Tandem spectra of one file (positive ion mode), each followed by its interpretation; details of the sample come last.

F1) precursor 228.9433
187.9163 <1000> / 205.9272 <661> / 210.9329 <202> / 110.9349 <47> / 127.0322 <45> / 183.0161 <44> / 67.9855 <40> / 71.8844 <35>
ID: Likely inorganic or metal-containing ion. (p = 0.80). RT = 0.5 min

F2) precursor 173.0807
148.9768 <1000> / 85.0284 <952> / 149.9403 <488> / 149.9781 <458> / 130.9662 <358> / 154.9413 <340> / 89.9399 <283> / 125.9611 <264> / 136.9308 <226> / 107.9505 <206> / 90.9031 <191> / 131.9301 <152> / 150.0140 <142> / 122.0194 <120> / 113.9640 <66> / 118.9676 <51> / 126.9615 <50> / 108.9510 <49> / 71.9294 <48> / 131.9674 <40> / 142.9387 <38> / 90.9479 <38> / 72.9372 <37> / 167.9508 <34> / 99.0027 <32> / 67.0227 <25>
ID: Best ion formula, uncertain: C8H13O4+. May be an in-source fragment. Some main peaks are unassigned, so the spectrum may be mixed. RT = 0.6 min

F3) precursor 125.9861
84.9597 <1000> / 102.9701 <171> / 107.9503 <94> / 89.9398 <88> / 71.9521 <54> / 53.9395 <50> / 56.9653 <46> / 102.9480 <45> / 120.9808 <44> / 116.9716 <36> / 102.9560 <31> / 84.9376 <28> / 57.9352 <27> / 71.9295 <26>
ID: Likely inorganic or metal-containing ion. (p = 0.80). RT = 2.6 min

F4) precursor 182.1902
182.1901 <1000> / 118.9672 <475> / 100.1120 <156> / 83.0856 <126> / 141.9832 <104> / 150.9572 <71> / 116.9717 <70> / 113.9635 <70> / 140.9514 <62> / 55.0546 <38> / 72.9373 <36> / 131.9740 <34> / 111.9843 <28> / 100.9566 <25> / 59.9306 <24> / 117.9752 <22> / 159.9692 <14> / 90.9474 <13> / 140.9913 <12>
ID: The ion is C12H24N+. RT = 2.9 min

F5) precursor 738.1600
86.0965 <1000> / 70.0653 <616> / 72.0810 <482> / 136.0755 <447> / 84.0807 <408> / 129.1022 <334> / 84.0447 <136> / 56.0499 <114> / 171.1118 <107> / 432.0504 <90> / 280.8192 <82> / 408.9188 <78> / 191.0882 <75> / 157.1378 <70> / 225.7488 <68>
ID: Small ions: 136.0755 C8H10NO+, 129.1022 C6H13N2O+, 86.0965 C5H12N+, 84.0807 C5H10N+, 84.0447 C4H6NO+, 72.0810 C4H10N+, 70.0653 C4H8N+, 56.0499 C3H6N+. RT = 4.3 min

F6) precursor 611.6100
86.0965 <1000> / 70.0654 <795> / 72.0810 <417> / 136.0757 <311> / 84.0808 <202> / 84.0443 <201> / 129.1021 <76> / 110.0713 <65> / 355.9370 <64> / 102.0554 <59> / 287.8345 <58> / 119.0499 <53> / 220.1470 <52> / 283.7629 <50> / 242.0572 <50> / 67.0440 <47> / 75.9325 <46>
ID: Candidate ion formulas, none certain: C38H79N2O3+ 0.19. Small ions: 136.0757 C8H10NO+, 129.1021 C6H13N2O+, 110.0713 C5H8N3+, 102.0554 C4H8NO2+, 86.0965 C5H12N+, 84.0808 C5H10N+, 84.0443 C4H6NO+, 72.0810 C4H10N+, 70.0654 C4H8N+. RT = 4.3 min

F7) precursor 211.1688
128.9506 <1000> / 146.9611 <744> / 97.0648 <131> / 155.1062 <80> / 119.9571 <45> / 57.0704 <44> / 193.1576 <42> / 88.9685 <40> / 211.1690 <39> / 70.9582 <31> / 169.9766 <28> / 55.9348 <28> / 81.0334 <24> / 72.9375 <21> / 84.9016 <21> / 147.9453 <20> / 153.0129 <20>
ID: Best ion formula, uncertain: C13H23O2+. This scan alone may not settle the call. Some main peaks are unassigned, so the spectrum may be mixed. RT = 5.7 min

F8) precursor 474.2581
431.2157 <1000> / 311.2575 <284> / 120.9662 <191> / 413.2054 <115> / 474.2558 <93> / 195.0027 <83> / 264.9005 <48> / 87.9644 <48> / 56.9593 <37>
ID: Tentatively the lipid LPE 16:1 (C21H42NO7P, [M+Na]+). (p = 0.51). RT = 5.7 min.
Fragment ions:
  195.0027 = C3H9NaO6P+
  311.2575 = C19H35O3+
  413.2054 = C19H35NaO6P+ (C2H7NO lost)
  431.2157 = C19H37NaO7P+ (C2H5N lost)
  474.2558 = precursor

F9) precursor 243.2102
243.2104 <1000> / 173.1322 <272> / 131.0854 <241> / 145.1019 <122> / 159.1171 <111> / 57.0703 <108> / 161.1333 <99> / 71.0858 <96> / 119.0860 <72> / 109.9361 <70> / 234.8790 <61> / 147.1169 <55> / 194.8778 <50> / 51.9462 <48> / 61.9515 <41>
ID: The ion is C18H27+. This scan alone may not settle the call. (p = 0.95). RT = 5.8 min.
Fragment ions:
  57.0703 = C4H9+
  71.0858 = C5H11+
  119.0860 = C9H11+
  131.0854 = C10H11+
  145.1019 = C11H13+ (C7H14 lost)
  147.1169 = C11H15+ (C7H12 lost)
  159.1171 = C12H15+ (C6H12 lost)
  161.1333 = C12H17+ (C6H10 lost)
  173.1322 = C13H17+ (C5H10 lost)
  243.2104 = precursor

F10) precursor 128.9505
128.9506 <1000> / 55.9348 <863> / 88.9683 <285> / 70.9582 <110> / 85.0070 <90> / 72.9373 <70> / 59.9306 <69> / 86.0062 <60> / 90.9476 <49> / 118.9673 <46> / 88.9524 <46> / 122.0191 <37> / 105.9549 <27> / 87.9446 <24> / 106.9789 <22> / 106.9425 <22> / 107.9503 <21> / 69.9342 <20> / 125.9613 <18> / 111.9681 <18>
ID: Likely inorganic or metal-containing ion. (p = 0.80). RT = 5.9 min

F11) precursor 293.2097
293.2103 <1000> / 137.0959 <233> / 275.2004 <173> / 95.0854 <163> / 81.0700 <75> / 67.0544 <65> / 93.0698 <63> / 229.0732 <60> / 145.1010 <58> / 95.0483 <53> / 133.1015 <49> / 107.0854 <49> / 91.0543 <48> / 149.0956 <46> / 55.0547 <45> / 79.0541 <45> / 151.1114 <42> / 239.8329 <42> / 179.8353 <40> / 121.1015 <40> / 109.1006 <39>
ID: The ion is C18H29O3+. This scan alone may not settle the call. (p = 0.94). RT = 6.3 min.
Fragment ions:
  55.0547 = C4H7+
  67.0544 = C5H7+
  79.0541 = C6H7+
  81.0700 = C6H9+
  91.0543 = C7H7+
  93.0698 = C7H9+
  95.0483 = C6H7O+
  95.0854 = C7H11+
  107.0854 = C8H11+
  109.1006 = C8H13+
  121.1015 = C9H13+
  133.1015 = C10H13+
  137.0959 = C9H13O+
  145.1010 = C11H13+
  149.0956 = C10H13O+
  151.1114 = C10H15O+
  275.2004 = C18H27O2+ (H2O lost)
  293.2103 = precursor

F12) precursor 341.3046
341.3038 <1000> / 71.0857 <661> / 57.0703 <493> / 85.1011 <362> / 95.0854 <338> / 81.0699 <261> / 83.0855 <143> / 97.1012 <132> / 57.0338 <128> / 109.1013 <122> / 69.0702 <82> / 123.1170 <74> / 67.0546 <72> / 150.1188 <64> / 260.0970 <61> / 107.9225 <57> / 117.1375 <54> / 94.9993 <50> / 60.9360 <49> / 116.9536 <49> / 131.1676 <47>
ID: Probably MG 18:0, C21H42O4, as [M+H-H2O]+. (p = 0.80). RT = 6.6 min.
Fragment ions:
  57.0338 = C3H5O+
  57.0703 = C4H9+
  67.0546 = C5H7+
  69.0702 = C5H9+
  71.0857 = C5H11+
  81.0699 = C6H9+
  83.0855 = C6H11+
  85.1011 = C6H13+
  95.0854 = C7H11+
  97.1012 = C7H13+
  109.1013 = C8H13+
  123.1170 = C9H15+
  341.3038 = precursor

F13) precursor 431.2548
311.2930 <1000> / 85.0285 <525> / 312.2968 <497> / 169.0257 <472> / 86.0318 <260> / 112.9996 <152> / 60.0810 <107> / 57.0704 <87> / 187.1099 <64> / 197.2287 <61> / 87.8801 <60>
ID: Small ions: 85.0285 C4H5O2+, 60.0810 C3H10N+, 57.0704 C4H9+. RT = 7.2 min

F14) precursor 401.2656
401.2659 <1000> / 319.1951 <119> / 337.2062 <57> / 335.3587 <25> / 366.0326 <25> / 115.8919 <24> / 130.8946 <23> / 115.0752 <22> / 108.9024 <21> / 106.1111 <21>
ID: The ion is C23H38NaO4+. This ion alone may not settle the call. RT = 7.3 min

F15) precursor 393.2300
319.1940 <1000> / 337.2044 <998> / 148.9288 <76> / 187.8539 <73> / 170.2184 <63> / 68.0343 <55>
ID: Candidate ion formulas, none certain: C22H34ClN2O2+ 0.25. RT = 7.4 min

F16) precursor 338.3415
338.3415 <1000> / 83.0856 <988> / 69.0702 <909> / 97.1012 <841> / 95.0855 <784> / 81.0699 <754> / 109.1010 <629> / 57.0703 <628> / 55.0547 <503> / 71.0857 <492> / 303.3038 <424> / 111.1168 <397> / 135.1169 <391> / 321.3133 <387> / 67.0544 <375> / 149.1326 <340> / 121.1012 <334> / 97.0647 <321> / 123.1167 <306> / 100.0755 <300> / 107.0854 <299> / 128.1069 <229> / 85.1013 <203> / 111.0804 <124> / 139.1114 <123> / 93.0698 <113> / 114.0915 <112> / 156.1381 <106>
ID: Likely formula C22H43NO ([M+H]+, ion C22H44NO+). (p = 0.94). RT = 7.6 min.
Fragment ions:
  55.0547 = C4H7+
  57.0703 = C4H9+
  67.0544 = C5H7+
  69.0702 = C5H9+
  71.0857 = C5H11+
  81.0699 = C6H9+
  83.0856 = C6H11+
  85.1013 = C6H13+
  93.0698 = C7H9+
  95.0855 = C7H11+
  97.0647 = C6H9O+
  97.1012 = C7H13+
  100.0755 = C5H10NO+
  107.0854 = C8H11+
  109.1010 = C8H13+
  111.0804 = C7H11O+
  111.1168 = C8H15+
  114.0915 = C6H12NO+
  121.1012 = C9H13+
  123.1167 = C9H15+
  128.1069 = C7H14NO+
  135.1169 = C10H15+
  139.1114 = C9H15O+
  149.1326 = C11H17+
  156.1381 = C9H18NO+
  303.3038 = C22H39+ (H2O + NH3 lost)
  338.3415 = precursor

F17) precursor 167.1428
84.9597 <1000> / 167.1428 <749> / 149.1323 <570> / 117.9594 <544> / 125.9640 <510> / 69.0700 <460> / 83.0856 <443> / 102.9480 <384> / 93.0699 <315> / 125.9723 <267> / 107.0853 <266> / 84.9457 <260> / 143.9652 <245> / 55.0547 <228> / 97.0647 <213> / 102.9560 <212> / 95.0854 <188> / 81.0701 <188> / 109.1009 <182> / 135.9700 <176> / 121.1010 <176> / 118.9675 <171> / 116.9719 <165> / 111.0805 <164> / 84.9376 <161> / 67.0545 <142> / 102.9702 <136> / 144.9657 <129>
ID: The ion is C11H19O+. RT = 8.3 min

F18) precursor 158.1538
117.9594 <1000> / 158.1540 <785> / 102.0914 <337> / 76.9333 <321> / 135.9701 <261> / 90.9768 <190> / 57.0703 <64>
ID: Likely formula C9H19NO ([M+H]+, ion C9H20NO+). RT = 9.3 min

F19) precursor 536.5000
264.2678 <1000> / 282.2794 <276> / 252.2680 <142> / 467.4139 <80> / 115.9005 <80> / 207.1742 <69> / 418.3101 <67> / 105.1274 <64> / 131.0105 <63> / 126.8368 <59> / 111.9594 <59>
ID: Tentatively the lipid Cer 34:2;O2 (C34H65NO3, [M+H]+). (p = 0.55). RT = 10.0 min.
Fragment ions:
  207.1742 = C14H23O+
  252.2680 = C17H34N+
  264.2678 = C18H34N+
  282.2794 = C18H36NO+

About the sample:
Organism or sample type: Mus musculus
MS platform: Q Exactive
Preparation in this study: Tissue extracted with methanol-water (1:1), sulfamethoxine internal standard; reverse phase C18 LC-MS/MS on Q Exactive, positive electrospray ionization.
Sample metadata: method: C18 reverse phase, positive ESI, Q Exactive; sex: female; material: vagina; extract: methanol-water (1:1)
Data set: ABX 3D Mouse Plates 17-21
